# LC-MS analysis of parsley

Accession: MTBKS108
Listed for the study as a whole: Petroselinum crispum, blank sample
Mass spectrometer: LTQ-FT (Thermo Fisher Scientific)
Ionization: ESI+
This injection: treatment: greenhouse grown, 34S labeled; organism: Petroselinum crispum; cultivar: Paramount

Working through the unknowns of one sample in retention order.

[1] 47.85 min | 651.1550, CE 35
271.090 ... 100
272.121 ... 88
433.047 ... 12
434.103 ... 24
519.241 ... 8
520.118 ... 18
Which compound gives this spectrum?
Composition C29H31O17+; not identified further. This scan alone may not settle the call.

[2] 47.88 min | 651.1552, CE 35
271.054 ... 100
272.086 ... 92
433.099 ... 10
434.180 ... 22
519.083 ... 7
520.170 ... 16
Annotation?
Composition C29H31O17+; not identified further. This scan alone may not settle the call. Some main peaks are unassigned, so the spectrum may be mixed.

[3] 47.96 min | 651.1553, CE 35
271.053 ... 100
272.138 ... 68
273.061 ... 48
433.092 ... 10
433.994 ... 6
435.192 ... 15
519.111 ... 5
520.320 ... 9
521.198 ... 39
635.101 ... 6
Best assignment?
Composition C29H31O17+; not identified further. This scan alone may not settle the call.

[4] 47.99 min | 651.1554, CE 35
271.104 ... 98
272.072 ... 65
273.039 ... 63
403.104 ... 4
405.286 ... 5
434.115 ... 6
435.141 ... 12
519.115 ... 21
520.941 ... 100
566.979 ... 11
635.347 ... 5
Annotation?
Composition C29H31O17+; not identified further. This scan alone may not settle the call.

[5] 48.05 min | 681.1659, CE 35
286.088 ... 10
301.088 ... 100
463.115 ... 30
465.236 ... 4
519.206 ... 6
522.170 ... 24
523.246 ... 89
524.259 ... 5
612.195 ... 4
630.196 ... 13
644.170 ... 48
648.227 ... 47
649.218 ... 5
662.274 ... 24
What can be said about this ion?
Composition C30H33O18+; not identified further. This scan alone may not settle the call. Some main peaks are unassigned, so the spectrum may be mixed.

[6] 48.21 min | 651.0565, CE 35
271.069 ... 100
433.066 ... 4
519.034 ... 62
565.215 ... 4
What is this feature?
Ranked ion formulas (unconfirmed): C25H19N2O19+ (82% of fragment height). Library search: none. The spectrum may be mixed.

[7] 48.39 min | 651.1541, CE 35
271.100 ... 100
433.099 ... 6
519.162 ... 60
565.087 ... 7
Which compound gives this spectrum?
Composition C29H31O17+; not identified further. This scan alone may not settle the call.

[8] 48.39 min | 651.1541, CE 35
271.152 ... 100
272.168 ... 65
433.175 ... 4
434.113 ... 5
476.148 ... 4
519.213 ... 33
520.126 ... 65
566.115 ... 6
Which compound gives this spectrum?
Composition C29H31O17+; not identified further. This scan alone may not settle the call. Some main peaks are unassigned, so the spectrum may be mixed.

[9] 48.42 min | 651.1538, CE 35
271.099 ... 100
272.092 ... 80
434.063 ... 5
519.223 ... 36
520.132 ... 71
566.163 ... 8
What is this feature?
Composition C29H31O17+; not identified further. This scan alone may not settle the call.

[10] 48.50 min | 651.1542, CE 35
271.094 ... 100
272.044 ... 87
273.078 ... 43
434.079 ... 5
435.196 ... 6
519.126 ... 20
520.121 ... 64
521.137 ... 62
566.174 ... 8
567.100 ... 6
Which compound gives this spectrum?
Composition C29H31O17+; not identified further. This scan alone may not settle the call.

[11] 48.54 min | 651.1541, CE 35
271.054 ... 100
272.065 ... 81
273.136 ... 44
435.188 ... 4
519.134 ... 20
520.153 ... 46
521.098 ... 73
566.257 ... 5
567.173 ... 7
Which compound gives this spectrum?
Composition C29H31O17+; not identified further. This scan alone may not settle the call.

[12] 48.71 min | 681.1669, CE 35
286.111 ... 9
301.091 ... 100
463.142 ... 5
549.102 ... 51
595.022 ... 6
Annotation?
Likely formula C30H32O18 ([M+H]+, ion C30H33O18+). This scan alone may not settle the call. Estimated probability 0.73.
Peaks:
- m/z 301.091 C13H17O8+
- m/z 549.102 C28H21O12+

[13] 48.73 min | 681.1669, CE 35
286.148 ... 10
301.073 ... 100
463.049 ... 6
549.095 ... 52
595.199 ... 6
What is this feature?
Composition C30H33O18+; not identified further. This scan alone may not settle the call.

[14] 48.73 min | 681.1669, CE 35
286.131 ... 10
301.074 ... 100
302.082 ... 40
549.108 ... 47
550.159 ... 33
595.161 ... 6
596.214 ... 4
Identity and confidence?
Composition C30H33O18+; not identified further. This scan alone may not settle the call.

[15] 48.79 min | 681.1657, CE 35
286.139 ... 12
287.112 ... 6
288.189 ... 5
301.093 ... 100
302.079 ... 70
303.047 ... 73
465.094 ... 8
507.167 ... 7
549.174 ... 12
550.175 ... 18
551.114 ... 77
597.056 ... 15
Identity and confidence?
Composition C30H33O18+; not identified further. This scan alone may not settle the call.
